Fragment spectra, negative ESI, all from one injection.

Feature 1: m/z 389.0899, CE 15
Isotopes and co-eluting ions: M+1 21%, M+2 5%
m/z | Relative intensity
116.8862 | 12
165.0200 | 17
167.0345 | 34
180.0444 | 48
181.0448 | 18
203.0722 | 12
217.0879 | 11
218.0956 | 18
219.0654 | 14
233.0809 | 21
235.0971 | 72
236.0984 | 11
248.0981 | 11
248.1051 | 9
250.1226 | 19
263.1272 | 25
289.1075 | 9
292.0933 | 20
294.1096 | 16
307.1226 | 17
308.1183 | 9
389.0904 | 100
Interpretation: Tentative composition C16H21O9S-. (p = 0.75). RT = 4.8 min.
Peak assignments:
  389.0904 C16H21O9S- precursor
  289.1075 C16H17O5- (loss of H4O4S)
  263.1272 C15H19O4-
  235.0971 C13H15O4-
  233.0809 C13H13O4-
  219.0654 C12H11O4-
  217.0879 C13H13O3-
  203.0722 C12H11O3-
  167.0345 C8H7O4-
  165.0200 C8H5O4-

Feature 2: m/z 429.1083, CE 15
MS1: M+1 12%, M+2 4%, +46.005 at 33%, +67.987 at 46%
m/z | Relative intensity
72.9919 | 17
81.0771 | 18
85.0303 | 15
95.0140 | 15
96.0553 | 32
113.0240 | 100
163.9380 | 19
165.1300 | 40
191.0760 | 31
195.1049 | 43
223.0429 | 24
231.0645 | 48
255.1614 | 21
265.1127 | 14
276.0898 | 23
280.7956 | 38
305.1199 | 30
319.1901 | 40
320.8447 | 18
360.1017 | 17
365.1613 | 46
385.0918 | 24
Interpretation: No confident formula. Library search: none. RT = 5.0 min

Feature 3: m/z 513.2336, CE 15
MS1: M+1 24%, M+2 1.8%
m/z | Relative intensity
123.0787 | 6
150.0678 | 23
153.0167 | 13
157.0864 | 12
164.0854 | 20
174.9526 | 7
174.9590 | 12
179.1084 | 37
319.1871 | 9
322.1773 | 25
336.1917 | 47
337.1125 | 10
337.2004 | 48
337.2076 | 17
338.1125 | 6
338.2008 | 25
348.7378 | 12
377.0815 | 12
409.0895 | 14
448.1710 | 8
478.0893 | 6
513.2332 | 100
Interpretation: Tentative composition C25H37O11-. (p = 0.54). RT = 5.1 min.
Peak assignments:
  513.2332 C25H37O11- precursor
  337.2004 C19H29O5-
  337.1125 C13H21O10-
  179.1084 C11H15O2-
  157.0864 C8H13O3-

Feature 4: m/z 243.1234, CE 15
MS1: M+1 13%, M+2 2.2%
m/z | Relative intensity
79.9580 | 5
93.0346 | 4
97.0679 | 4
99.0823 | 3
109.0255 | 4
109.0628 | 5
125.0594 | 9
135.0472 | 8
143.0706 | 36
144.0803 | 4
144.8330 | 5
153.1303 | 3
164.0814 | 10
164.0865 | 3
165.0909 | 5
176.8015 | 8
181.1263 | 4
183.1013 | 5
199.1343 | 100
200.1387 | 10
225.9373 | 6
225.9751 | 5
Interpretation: Ion formula C12H19O5-; adduct and structure open. This scan alone may not settle the call. (p = 0.98). RT = 5.2 min.
Peak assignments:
  199.1343 C11H19O3- (loss of CO2)
  183.1013 C10H15O3- (loss of C2H4O2)
  165.0909 C10H13O2- (loss of C2H6O3)
  143.0706 C7H11O3-

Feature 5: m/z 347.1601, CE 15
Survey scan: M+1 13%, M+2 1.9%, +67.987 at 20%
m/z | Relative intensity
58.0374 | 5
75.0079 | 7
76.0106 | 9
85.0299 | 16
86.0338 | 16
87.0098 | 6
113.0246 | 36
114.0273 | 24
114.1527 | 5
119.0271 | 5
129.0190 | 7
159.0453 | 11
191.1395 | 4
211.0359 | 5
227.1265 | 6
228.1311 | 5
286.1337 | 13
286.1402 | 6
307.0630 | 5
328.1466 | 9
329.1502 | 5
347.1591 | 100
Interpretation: Losses from the precursor: H2O to 329.1502. No confident formula. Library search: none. RT = 4.9 min

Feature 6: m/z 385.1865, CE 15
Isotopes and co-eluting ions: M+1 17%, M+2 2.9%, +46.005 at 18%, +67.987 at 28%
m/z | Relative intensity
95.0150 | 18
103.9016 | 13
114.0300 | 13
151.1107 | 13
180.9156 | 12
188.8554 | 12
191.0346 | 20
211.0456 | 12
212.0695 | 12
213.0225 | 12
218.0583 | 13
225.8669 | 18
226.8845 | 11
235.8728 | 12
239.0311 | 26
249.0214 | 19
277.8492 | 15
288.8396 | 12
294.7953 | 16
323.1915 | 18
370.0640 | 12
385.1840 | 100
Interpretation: No confident formula. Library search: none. RT = 5.1 min

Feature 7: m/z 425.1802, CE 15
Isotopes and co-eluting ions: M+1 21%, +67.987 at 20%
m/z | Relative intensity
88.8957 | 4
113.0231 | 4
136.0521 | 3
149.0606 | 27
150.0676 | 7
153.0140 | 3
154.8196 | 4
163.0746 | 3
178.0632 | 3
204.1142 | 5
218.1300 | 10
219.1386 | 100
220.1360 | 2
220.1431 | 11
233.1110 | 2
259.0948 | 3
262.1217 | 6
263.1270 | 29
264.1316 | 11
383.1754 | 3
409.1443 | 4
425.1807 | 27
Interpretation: C21H29O9-; most likely C21H30O9 as [M-H]-. No structure assigned. (p = 0.77). RT = 5.1 min.
Chance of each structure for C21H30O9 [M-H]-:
  gamma-CEHC Glc, Cc1c(OC2OC(CO)C(O)C(O)C2O)cc2c(c1C)OC(C)(CCC(=O)O)CC2, p=0.44
  not listed, p=0.56
Peak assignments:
  425.1807 C21H29O9- precursor
  263.1270 C15H19O4-
  219.1386 C14H19O2-
  149.0606 C9H9O2-

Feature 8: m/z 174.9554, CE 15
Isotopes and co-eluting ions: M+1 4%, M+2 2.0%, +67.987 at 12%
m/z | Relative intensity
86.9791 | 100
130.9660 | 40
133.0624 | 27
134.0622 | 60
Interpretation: Likely inorganic or metal-containing ion. This scan alone may not settle the call. (p = 0.78). RT = 5.0 min

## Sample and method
Mass spectrometer: Waters SYNAPT G2-S
